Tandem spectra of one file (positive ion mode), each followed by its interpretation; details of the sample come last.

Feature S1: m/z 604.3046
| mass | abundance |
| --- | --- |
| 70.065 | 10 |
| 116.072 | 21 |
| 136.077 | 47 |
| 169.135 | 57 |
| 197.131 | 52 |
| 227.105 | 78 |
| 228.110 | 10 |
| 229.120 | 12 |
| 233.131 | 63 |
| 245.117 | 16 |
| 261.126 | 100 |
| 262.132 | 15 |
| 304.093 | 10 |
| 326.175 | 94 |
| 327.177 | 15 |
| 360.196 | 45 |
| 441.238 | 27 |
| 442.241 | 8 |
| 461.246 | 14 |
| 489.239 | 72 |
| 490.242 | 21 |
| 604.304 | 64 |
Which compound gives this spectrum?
[M+H]+ of C29H41N5O9; probably beta-casochemotide-1, CC(C)C(NC(=O)C1CCCN1C(=O)C(N)Cc1ccc(O)cc1)C(=O)NC(CCC(=O)O)C(=O)N1CCCC1C(=O)O or a near isomer. (p = 0.74). RT 2.9 min.
Chance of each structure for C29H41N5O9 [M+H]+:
- beta-casochemotide-1, CC(C)C(NC(=O)C1CCCN1C(=O)C(N)Cc1ccc(O)cc1)C(=O)NC(CCC(=O)O)C(=O)N1CCCC1C(=O)O 0.74
- none of these 0.26

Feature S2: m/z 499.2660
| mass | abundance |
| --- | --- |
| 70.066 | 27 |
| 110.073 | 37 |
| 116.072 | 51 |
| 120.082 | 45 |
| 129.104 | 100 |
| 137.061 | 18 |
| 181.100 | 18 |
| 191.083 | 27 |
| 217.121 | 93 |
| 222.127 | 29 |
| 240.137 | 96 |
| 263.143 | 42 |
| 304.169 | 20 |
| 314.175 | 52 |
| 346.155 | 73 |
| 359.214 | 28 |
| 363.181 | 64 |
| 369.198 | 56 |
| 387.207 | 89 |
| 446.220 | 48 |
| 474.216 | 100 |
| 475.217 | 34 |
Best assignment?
Low-mass fragments fit 129.104 C6H13N2O+, 116.072 C5H10NO2+, 70.066 C4H8N+. Formula: undetermined. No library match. RT 3.0 min.

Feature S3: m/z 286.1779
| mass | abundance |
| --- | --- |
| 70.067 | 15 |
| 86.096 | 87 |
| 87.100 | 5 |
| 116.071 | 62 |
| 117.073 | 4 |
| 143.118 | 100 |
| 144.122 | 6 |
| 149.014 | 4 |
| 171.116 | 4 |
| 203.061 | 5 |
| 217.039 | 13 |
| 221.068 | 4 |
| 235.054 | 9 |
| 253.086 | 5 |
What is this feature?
Ion C13H24N3O4+, likely [M+H]+ of C13H23N3O4; structure open. This scan alone may not settle the call. (p = 0.91). RT 2.2 min.
Chance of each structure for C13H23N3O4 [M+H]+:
- Gly-Ile-Pro, CCC(C)C(NC(=O)CN)C(=O)N1CCCC1C(=O)O 0.41
- Gly-Leu-Pro, CC(C)CC(NC(=O)CN)C(=O)N1CCCC1C(=O)O 0.03
- none of these 0.56

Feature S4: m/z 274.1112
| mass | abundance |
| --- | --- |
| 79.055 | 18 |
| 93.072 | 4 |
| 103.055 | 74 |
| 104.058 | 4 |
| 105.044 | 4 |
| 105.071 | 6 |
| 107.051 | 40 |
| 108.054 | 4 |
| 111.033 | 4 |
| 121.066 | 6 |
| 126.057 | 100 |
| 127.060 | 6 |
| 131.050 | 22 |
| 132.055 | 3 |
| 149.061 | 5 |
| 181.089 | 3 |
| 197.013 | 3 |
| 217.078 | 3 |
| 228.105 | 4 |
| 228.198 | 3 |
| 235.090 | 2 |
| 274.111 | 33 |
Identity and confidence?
Peaks explained: 131.050 C9H7O+, 107.051 C7H7O+, 103.055 C8H7+, 79.055 C6H7+. Ion formula C15H16NO4+; adduct and structure open. (p = 0.99). RT 3.1 min.

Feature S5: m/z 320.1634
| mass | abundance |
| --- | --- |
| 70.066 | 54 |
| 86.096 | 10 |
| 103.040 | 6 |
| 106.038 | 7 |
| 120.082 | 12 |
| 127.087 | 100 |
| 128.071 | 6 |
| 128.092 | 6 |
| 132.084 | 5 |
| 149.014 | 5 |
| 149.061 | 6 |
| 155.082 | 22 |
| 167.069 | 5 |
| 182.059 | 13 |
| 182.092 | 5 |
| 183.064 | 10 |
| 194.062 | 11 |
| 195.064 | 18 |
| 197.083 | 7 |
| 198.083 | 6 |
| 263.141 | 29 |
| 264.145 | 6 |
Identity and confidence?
Peaks explained: 127.087 C6H11N2O+, 70.066 C4H8N+. [M+H]+ of C16H21N3O4; probably Gly-Pro-Phe, NCC(=O)N1CCCC1C(=O)NC(Cc1ccccc1)C(=O)O or a near isomer. Likely class: Polypeptides. (p = 0.72). RT 2.6 min.
Chance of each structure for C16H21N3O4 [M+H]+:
- Gly-Pro-Phe, NCC(=O)N1CCCC1C(=O)NC(Cc1ccccc1)C(=O)O 0.72
- none of these 0.28

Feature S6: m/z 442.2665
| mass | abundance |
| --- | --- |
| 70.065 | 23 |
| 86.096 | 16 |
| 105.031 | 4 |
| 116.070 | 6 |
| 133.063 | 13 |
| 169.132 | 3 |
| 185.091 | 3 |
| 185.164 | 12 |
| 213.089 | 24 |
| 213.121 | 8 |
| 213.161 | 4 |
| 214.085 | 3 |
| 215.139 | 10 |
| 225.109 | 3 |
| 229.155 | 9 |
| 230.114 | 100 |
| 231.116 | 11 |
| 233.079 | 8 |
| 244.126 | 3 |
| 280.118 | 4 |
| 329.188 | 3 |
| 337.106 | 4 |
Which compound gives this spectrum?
Ion C20H36N5O6+, likely [M+H]+ of C20H35N5O6; structure open. (p = 0.77). RT 0.8 min.
Chance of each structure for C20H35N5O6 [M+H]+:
- CCC(C)C(N)C(=O)NC(C(=O)N1CCCC1C(=O)NC(CC(N)=O)C(=O)O)C(C)C (in silico) 0.10
- CC(C)CC(N)C(=O)NC(C(=O)N1CCCC1C(=O)NC(CC(N)=O)C(=O)O)C(C)C (in silico) 0.05
- none of these 0.85

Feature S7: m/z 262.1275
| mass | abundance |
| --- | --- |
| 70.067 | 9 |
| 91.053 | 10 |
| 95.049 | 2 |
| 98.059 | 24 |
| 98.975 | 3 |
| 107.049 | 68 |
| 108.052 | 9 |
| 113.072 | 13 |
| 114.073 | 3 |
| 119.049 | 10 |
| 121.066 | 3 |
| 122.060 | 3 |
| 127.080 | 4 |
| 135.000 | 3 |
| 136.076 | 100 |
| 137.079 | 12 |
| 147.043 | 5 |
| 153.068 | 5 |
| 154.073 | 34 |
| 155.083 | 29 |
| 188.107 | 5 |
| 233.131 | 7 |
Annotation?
[M+H]+ of C14H16N2O3; probably cyclo(tyrosyl-prolyl), O=C1NC(Cc2ccc(O)cc2)C(=O)N2CCCC12 or a near isomer. Likely class: Carboxylic acids and derivatives. The selected precursor is its M+1 isotope peak. (p = 0.85). RT 1.5 min.

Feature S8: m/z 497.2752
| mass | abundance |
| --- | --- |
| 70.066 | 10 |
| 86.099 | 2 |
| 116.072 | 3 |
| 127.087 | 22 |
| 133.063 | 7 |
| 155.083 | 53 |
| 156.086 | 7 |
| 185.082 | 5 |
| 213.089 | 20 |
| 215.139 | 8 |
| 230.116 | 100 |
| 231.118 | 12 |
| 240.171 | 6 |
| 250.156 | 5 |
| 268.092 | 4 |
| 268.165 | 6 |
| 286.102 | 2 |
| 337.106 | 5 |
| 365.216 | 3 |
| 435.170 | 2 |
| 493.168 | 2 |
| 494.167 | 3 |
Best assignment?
Assigned ions: 155.083 C7H11N2O2+, 127.087 C6H11N2O+, 70.066 C4H8N+. Tentatively CCC(C)C(NC(=O)C1CCCN1C(=O)CN)C(=O)N1CCCC1C(=O)NC(CC(N)=O)C(=O)O or a related isomer (C22H36N6O7, [M+H]+). (p = 0.52). RT 2.3 min.
Chance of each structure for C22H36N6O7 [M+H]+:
- CCC(C)C(NC(=O)C1CCCN1C(=O)CN)C(=O)N1CCCC1C(=O)NC(CC(N)=O)C(=O)O 0.30
- CC(C)CC(NC(=O)C1CCCN1C(=O)CN)C(=O)N1CCCC1C(=O)NC(CC(N)=O)C(=O)O (in silico) 0.10
- none of these 0.60

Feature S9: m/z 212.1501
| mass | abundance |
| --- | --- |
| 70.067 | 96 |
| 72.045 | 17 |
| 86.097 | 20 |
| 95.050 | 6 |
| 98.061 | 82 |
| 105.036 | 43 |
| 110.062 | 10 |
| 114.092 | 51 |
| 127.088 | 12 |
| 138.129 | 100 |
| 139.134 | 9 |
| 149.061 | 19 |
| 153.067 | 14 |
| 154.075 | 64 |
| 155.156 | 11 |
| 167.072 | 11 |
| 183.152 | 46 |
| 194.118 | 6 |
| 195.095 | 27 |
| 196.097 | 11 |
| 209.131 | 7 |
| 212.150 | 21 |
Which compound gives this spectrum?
Low-mass fragments fit 70.067 C4H8N+. Formula: undetermined. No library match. RT 3.0 min.

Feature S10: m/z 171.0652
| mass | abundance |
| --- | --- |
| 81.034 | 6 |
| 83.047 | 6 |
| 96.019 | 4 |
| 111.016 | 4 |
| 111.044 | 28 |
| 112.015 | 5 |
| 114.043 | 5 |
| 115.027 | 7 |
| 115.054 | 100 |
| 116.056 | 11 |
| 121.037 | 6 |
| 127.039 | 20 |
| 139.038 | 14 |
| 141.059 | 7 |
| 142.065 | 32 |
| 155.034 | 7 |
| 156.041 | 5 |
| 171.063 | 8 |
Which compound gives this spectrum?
Precursor loses CH4O to 139.038, C2H4O2 to 111.044. Formula: undetermined. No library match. RT 0.9 min.

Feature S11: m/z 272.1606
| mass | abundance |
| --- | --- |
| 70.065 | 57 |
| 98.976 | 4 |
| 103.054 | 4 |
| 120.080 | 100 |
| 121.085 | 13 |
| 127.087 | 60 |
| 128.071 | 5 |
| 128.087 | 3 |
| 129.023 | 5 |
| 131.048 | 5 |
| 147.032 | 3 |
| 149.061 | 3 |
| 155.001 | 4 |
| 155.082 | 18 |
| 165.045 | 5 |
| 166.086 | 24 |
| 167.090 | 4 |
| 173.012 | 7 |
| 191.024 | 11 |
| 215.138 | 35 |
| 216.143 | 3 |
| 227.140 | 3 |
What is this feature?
Main product ions: 215.138 C10H19N2O3+, 127.087 C6H11N2O+, 120.080 C8H10N+, 70.065 C4H8N+. Tentatively Gly-Pro-Val, CC(C)C(NC(=O)C1CCCN1C(=O)CN)C(=O)O or a related isomer (C12H21N3O4, [M+H]+). Likely class: Polypeptides. (p = 0.50). RT 0.5 min.
Chance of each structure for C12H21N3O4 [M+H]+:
- Gly-Pro-Val, CC(C)C(NC(=O)C1CCCN1C(=O)CN)C(=O)O 0.50
- none of these 0.50

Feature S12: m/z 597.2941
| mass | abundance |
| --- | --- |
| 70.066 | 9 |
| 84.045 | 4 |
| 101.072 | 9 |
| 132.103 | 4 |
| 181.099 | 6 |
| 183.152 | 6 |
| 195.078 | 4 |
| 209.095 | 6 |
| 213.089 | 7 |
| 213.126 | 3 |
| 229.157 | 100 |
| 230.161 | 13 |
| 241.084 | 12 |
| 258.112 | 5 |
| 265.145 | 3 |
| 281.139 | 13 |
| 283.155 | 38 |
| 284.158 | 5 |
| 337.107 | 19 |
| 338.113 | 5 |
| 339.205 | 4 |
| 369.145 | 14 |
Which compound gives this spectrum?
Low-mass fragments fit 101.072 C4H9N2O+, 70.066 C4H8N+. Formula: undetermined. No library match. RT 2.8 min.

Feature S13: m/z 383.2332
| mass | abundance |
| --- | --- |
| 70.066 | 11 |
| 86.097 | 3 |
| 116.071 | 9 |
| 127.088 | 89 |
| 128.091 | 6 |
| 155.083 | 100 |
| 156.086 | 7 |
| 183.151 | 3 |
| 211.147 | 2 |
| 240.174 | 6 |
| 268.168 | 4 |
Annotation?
Fragment formulas: 127.088 C6H11N2O+, 116.071 C5H10NO2+, 70.066 C4H8N+. Ion C18H31N4O5+, likely [M+H]+ of C18H30N4O5; structure open. (p = 1.00). RT 2.8 min.
Chance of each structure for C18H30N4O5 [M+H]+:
- CCC(C)C(NC(=O)C1CCCN1C(=O)CN)C(=O)N1CCCC1C(=O)O 0.18
- CC(C)CC(NC(=O)C1CCCN1C(=O)CN)C(=O)N1CCCC1C(=O)O (in silico) 0.08
- none of these 0.74

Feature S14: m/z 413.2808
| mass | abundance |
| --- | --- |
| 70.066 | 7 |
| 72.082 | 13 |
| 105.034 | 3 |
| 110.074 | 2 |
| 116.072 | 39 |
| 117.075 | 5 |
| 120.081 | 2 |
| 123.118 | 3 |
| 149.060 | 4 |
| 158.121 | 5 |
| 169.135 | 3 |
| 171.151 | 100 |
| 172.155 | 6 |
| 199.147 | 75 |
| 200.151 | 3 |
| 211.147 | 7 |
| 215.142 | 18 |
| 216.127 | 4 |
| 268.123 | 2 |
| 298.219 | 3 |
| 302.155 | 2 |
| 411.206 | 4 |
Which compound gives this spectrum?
Ion C20H37N4O5+, likely [M+H]+ of C20H36N4O5; structure open. This scan alone may not settle the call. (p = 0.76). RT 2.9 min.
Chance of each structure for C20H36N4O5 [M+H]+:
- CC(C)C(N)C(=O)NC(C(=O)NC(C(=O)N1CCCC1C(=O)O)C(C)C)C(C)C (in silico) 0.14
- none of these 0.86

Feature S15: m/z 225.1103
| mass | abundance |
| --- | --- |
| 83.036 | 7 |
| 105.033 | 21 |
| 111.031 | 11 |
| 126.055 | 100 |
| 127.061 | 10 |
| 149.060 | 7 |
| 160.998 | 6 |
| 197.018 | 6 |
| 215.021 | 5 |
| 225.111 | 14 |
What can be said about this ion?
Formula: undetermined. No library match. RT 1.5 min.

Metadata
Sample origin: Homo sapiens
Mass spectrometer: maXis
Preparation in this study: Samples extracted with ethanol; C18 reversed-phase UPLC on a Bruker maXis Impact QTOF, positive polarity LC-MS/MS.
Sample: material: oral cavity swab; clinical group: healthy late preterm infant; method: C18 RP-UPLC maXis Impact positive mode
